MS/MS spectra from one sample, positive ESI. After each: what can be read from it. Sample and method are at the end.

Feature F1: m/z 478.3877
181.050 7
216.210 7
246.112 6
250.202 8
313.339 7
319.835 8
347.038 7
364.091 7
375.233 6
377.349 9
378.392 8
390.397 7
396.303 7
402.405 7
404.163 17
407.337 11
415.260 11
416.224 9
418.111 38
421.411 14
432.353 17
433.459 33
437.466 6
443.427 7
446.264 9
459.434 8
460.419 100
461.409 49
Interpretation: Ion formula probably C29H52NO4+. A better scan would help confirm this. Observed at 82.6 min.

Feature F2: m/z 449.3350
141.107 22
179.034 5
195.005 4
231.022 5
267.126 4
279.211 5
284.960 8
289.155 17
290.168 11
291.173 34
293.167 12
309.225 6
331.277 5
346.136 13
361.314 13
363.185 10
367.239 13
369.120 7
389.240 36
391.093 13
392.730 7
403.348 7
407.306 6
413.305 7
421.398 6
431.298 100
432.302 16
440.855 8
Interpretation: Ion formula C26H45N2O4+; adduct and structure open. A better scan would help confirm this. Observed at 82.7 min.

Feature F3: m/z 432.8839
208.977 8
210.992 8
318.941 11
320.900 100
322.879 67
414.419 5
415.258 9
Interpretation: Likely inorganic or metal-containing ion. A better scan would help confirm this. Observed at 82.7 min.

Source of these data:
Sample origin: Mus musculus
Mass spectrometer: LTQ Orbitrap Velos
Study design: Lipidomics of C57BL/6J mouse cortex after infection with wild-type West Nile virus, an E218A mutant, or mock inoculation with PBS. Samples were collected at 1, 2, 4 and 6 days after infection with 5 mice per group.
Treatment: mock (PBS)
Extract: MPLEx chloroform/methanol, lipid phase
Material: brain cortex
Time: 1 days
Method: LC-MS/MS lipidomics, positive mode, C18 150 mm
Strain: C57BL/6J
Dataset: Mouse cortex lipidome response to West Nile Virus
Tags: omics, lipidomics, WNV
Accession: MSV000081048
